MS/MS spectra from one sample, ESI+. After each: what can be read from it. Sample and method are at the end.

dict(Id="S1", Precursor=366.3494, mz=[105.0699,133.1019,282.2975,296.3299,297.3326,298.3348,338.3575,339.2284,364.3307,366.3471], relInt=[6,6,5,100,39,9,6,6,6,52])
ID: Small ions: 133.1019 C10H13+, 105.0699 C8H9+. RT 9.3 min.

dict(Id="S2", Precursor=975.6939, mz=[498.3317,499.3385,500.3424,501.3477], relInt=[52,100,25,4], ion=["C29H47NaO5+•","","",""])
ID: Best ion formula, uncertain: C58H96NaO10+. Estimated probability 0.77. RT 9.1 min.

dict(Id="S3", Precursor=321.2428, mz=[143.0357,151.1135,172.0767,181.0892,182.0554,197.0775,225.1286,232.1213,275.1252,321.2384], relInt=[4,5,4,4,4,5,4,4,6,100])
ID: Composition C18H34NaO3+; not identified further. This ion alone may not settle the call. RT 9.4 min.

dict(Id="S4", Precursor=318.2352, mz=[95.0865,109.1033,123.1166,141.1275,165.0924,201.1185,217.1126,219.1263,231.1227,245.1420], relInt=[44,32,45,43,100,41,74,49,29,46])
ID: Unassigned. RT 9.4 min.

dict(Id="S5", Precursor=405.3022, mz=[123.0802,150.0670,151.0756,152.0807,177.0916,191.1067,205.1222], relInt=[5,5,100,15,4,19,3], ion=["C8H11O+","","C9H11O2+","","","C12H15O2+",""])
ID: [M+H]+ of C25H40O4; a weak lead is 11'-Carboxy-gamma-chromanol, Cc1c(O)cc2c(c1C)OC(C)(CCCC(C)CCCC(C)CCC(=O)O)CC2 or something close to it. Estimated probability 0.52. RT 10.0 min.
Candidates for C25H40O4 [M+H]+, with the chance of each: 11'-Carboxy-gamma-chromanol, Cc1c(O)cc2c(c1C)OC(C)(CCCC(C)CCCC(C)CCC(=O)O)CC2 (46%); not listed (54%)

dict(Id="S6", Precursor=550.3911, mz=[104.1087,125.0002,180.1083,184.0742,185.0807,186.0828,257.1662,258.1076,339.2172,550.3913], relInt=[17,4,3,100,10,3,13,5,3,9], ion=["","C2H6O4P+","","C5H15NO4P+","C9H13O4+","","","","","C28H57NO7P+ precursor"])
ID: Probably LPC 20:1 or its isomer PC O-20:1, C28H56NO7P, as [M+H]+. Estimated probability 0.73. RT 9.1 min.

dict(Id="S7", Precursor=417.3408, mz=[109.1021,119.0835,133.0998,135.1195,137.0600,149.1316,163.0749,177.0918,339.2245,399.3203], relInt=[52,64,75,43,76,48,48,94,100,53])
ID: Best ion formula, uncertain: C27H45O3+. Some main peaks are unassigned, so the spectrum may be mixed. RT 9.0 min.

dict(Id="S8", Precursor=386.2737, mz=[133.0677,135.0438,136.0485,145.0708,149.0604,153.0208,161.0594,168.9846,252.2693,270.2782], relInt=[11,100,10,10,9,7,10,5,6,18], ion=["","C8H7O2+","","","C9H9O2+","","C10H9O2+","","",""])
ID: Best ion formula, uncertain: C24H36NO3+. This scan alone may not settle the call. Estimated probability 0.87. RT 10.4 min.

dict(Id="S9", Precursor=919.7068, mz=[470.3372,471.3444,472.3467,473.3511], relInt=[14,100,29,5], ion=["","C28H48NaO4+","",""])
ID: Best ion formula, uncertain: C56H96NaO8+. Estimated probability 0.79. RT 9.9 min.

dict(Id="S10", Precursor=485.3649, mz=[109.1026,186.0667,321.2764,322.2813,337.1973,355.2213,373.2241,444.1961,483.3522,485.3600], relInt=[2,4,38,10,3,6,3,2,3,100], ion=["","","C19H38NaO2+ (loss of C10H12O2)","","","","","","","C29H50NaO4+ precursor"])
ID: Best ion formula, uncertain: C29H50NaO4+. This ion alone may not settle the call. Estimated probability 0.68. RT 9.4 min.

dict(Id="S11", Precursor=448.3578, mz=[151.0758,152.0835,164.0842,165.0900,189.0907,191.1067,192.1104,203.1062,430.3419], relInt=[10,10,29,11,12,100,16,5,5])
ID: Small ions: 151.0758 C9H11O2+. Tentative formulas, best first: C26H46N3O3+ (score 0.14, explains 66%). RT 9.9 min.

dict(Id="S12", Precursor=471.3481, mz=[151.0756,152.0795,173.0591,213.0892,214.0938,303.1828,321.2753,322.2779,469.3357,471.3436], relInt=[1,1,1,4,1,1,12,3,2,100], ion=["C9H11O2+","","C11H9O2+","C12H14NaO2+","","","C19H38NaO2+ (loss of C9H10O2)","","","C28H48NaO4+ precursor"])
ID: Ion C28H48NaO4+, likely [M+Na]+ of C28H48O4; structure open. Estimated probability 0.73. RT 9.9 min.
Candidates for C28H48O4 [M+Na]+, with the chance of each: Cc1c(O)cc2c(c1C)OC(C)(CCCC(C)CCCC(C)(O)CCCC(C)(C)O)CC2 (in silico) (14%); not listed (86%)

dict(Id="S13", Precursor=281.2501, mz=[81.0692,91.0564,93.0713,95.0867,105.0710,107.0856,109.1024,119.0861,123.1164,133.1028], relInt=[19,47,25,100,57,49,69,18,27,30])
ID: Composition C18H33O2+; not identified further. This scan alone may not settle the call. RT 9.4 min.

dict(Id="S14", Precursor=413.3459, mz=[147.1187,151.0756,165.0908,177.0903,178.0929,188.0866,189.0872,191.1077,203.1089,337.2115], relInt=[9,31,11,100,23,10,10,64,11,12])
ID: Not annotated. RT 9.7 min.

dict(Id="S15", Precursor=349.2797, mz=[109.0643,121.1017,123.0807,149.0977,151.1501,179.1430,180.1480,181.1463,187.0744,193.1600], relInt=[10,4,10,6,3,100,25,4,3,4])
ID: Small ions: 123.0807 C8H11O+. Tentative formulas, best first: C19H41O3S+ (score 0.09, explains 40%). RT 9.1 min.

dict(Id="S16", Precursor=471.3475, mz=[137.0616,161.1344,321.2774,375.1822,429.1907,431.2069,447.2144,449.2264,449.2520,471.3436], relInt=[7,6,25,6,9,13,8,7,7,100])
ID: Composition C28H48NaO4+; not identified further. This ion alone may not settle the call. RT 9.2 min.

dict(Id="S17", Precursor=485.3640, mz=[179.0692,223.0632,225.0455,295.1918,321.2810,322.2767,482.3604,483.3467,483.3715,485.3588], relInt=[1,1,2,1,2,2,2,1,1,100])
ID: Composition C29H50NaO4+; not identified further. This ion alone may not settle the call. RT 10.5 min.

dict(Id="S18", Precursor=387.2925, mz=[103.0564,131.0481,135.0427,136.0474,151.0757,176.0831,177.0920,191.1069,205.1208,385.3571], relInt=[14,16,58,28,35,11,30,100,13,17], ion=["","","","","C9H11O2+","C11H12O2+•","C11H13O2+","C12H15O2+ (loss of C13H24O)","",""])
ID: Composition C25H39O3+; not identified further. This scan alone may not settle the call. Estimated probability 0.97. RT 10.1 min.
Candidates for C25H38O3 [M+H]+, with the chance of each: Dexanabinol, CCCCCCC(C)(C)c1cc(O)c2c(c1)OC(C)(C)C1CC=C(CO)CC21 (24%); CCCCCCC(C)(C)c1cc(O)c2c(c1)OC(C)(C)C1CCC(C=O)CC21 (5%); 18-(1,3-benzodioxol-5-yl)octadec-17-en-2-one, CC(=O)CCCCCCCCCCCCCCC=Cc1ccc2c(c1)OCO2 (3%); not listed (68%)

dict(Id="S19", Precursor=310.2766, mz=[110.0597,124.0726,149.1355,209.0112,236.1977,247.2347,250.2076,264.2683,292.2632,293.2631], relInt=[43,5,6,5,11,5,11,30,100,26], ion=["C6H8NO+","","","","","","","C18H34N+ (loss of CH2O2)","C19H34NO+ (loss of H2O)",""])
ID: Composition C19H36NO2+; not identified further. This scan alone may not settle the call. Estimated probability 0.95. RT 9.1 min.

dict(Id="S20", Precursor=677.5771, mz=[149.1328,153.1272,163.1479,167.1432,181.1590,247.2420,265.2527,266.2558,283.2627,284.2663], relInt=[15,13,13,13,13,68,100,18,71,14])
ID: Tentative formulas, best first: C42H77O6+ (score 0.78, explains 87%). If right, neutral C42H76O6, [M+H]+. If C42H77O6+: peaks explained: 283.2627 C18H35O2+, 265.2527 C18H33O+, 247.2420 C18H31+, 181.1590 C12H21O+, 167.1432 C11H19O+, 163.1479 C12H19+, 153.1272 C10H17O+, 149.1328 C11H17+. RT 8.9 min.

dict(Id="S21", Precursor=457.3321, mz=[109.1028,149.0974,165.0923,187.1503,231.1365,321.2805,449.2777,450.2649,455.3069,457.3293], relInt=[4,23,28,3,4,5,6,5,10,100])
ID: No confident match or formula. RT 9.3 min.

dict(Id="S22", Precursor=319.2289, mz=[109.1016,119.0921,128.9893,133.1002,137.0940,165.0909,166.0900,187.0280,231.1346,261.1032], relInt=[13,5,5,6,15,100,8,6,5,8], ion=["C8H13+","","","","","C10H13O2+ (loss of C10H18O)","","","",""])
ID: Ion C20H31O3+, likely [M+H]+ of C20H30O3; structure open. This scan alone may not settle the call. Estimated probability 0.86. RT 9.5 min.
Candidates for C20H30O3 [M+H]+, with the chance of each: CC(=O)C(C)CCCC1(C)CCc2c(C)c(O)c(C)c(C)c2O1 (43%); CCCCCCC1(C)CCc2c(C=O)c(OC)c(C)c(C)c2O1 (13%); Cc1c(C)c2c(c(C)c1O)CCC(C)(CC1CC(C)CCO1)O2 (7%); Cc1c(C)c2c(c(C)c1O)CC(C)C(C)(C1CC(C)CCO1)O2 (4%); not listed (33%)

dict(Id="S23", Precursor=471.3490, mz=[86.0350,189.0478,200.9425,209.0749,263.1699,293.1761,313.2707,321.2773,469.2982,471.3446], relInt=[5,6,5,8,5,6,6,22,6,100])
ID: Best ion formula, uncertain: C30H47O4+. This scan alone may not settle the call. RT 10.4 min.

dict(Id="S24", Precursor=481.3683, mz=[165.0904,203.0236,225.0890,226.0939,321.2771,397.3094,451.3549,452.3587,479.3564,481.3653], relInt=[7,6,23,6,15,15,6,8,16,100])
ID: Reads as siloxane background ion. This scan alone may not settle the call. Estimated probability 0.93. RT 10.4 min.

dict(Id="S25", Precursor=510.3985, mz=[86.0984,104.1069,105.1061,125.0011,181.0261,184.0732,185.0752,240.1038,508.3720,510.3922], relInt=[7,55,10,27,8,100,11,6,17,33], ion=["","C5H14NO+","","","C5H10O5P+","C5H15NO4P+","","","","C26H57NO6P+ precursor"])
ID: Ion C26H57NO6P+, likely [M+H]+ of C26H56NO6P; structure open. This scan alone may not settle the call. Estimated probability 0.88. RT 9.3 min.

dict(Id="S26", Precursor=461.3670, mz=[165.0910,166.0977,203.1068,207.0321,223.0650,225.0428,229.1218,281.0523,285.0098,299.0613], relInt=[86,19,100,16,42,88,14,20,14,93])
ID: Small ions: 166.0977 C8H12N3O+. RT 10.5 min.

dict(Id="S27", Precursor=319.2287, mz=[109.1017,130.9281,131.0809,137.0957,150.9670,165.0907,166.0952,167.1011,247.0764], relInt=[10,4,4,12,3,100,21,4,3], ion=["C8H13+","","","C9H13O+ (loss of C11H18O2)","","C10H13O2+ (loss of C10H18O)","","",""])
ID: Ion C20H31O3+, likely [M+H]+ of C20H30O3; structure open. This scan alone may not settle the call. Estimated probability 0.83. RT 9.9 min.
Candidates for C20H30O3 [M+H]+, with the chance of each: CC(=O)C(C)CCCC1(C)CCc2c(C)c(O)c(C)c(C)c2O1 (39%); CCCCCCC1(C)CCc2c(C=O)c(OC)c(C)c(C)c2O1 (11%); Cc1c(C)c2c(c(C)c1O)CCC(C)(CC1CC(C)CCO1)O2 (6%); Cc1c(C)c2c(c(C)c1O)CC(C)C(C)(C1CC(C)CCO1)O2 (3%); not listed (41%)

dict(Id="S28", Precursor=433.3350, mz=[147.1176,159.1165,161.1329,173.1340,177.0907,255.2108,256.2142,273.2211,274.2251,415.3202], relInt=[11,7,14,7,15,100,21,68,13,11], ion=["C11H15+","C12H15+","C12H17+","","C11H13O2+","C19H27+ (loss of C8H18O4)","","C19H29O+ (loss of C8H16O3)","","C27H43O3+ (loss of H2O)"])
ID: [M+H]+ of C27H44O4; a weak lead is Barbourgenin, CC1C2C(CC3C4CCC5CC(O)CCC5(C)C4CCC32C)OC12CCC(CO)CO2 or something close to it. Estimated probability 0.50. RT 9.3 min.

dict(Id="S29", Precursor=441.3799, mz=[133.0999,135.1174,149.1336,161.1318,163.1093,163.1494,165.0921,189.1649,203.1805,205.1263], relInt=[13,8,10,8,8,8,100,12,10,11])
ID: Small ions: 135.1174 C10H15+. RT 9.7 min.

dict(Id="S30", Precursor=619.4961, mz=[321.2398,322.2432,540.0070], relInt=[100,20,4], ion=["C18H34NaO3+","",""])
ID: Best ion formula, uncertain: C36H68NaO6+. Estimated probability 0.82. RT 9.4 min.

dict(Id="S31", Precursor=427.3604, mz=[95.0836,109.1010,165.0914,166.0953,177.1645,191.1071,205.1236,206.1276], relInt=[4,5,100,12,5,3,16,3], ion=["","C8H13+","C10H13O2+","","C13H21+","","",""])
ID: Best ion formula, uncertain: C29H47O2+. Estimated probability 0.75. RT 9.2 min.
Candidates for C29H46O2 [M+H]+, with the chance of each: CC(C)=CCCC(C)=CCCC(C)CCCC1(C)CCc2c(C)c(O)c(C)c(C)c2O1 (45%); CC(C)=CCCC(C)=CCCC(C)=CCCC(C)CCc1c(C)c(O)c(C)c(C)c1O (4%); not listed (51%)

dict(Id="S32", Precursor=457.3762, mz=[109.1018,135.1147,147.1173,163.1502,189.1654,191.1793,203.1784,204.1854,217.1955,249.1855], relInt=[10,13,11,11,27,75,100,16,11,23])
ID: Small ions: 147.1173 C11H15+, 109.1018 C8H13+. RT 10.4 min.

dict(Id="S33", Precursor=475.3011, mz=[165.0912,196.9206,205.1209,214.9302,251.0459,252.0504,307.1093,308.1134,363.1703,364.1754], relInt=[8,7,7,9,100,18,73,18,36,13], ion=["","","","","C12H12O4P+","","C16H20O4P+ (loss of C12H24)","","",""])
ID: Tentatively bis(2,4-ditert-butylphenyl) hydrogen phosphate, CC(C)(C)c1ccc(OP(=O)(O)Oc2ccc(C(C)(C)C)cc2C(C)(C)C)c(C(C)(C)C)c1 (C28H43O4P, [M+H]+). This scan alone may not settle the call. Estimated probability 0.54. RT 10.2 min.
Candidates for C28H43O4P [M+H]+, with the chance of each: bis(2,4-ditert-butylphenyl) hydrogen phosphate, CC(C)(C)c1ccc(OP(=O)(O)Oc2ccc(C(C)(C)C)cc2C(C)(C)C)c(C(C)(C)C)c1 (54%); not listed (46%)

dict(Id="S34", Precursor=429.3759, mz=[149.0957,150.0988,151.0754,161.1299,189.1225,191.1081,339.2192,340.2212,358.2392,393.2798], relInt=[100,14,13,4,4,6,10,7,4,4], ion=["C10H13O+","","C9H11O2+","","","","","","",""])
ID: Best ion formula, uncertain: C29H49O2+. This scan alone may not settle the call. Estimated probability 0.90. RT 9.0 min.

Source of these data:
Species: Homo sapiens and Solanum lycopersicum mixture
Instrument: maXis
Serum percent: 50
Material: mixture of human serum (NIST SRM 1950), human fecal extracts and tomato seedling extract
Extract: 70/30 methanol/water, SPE Oasis HLB
Title: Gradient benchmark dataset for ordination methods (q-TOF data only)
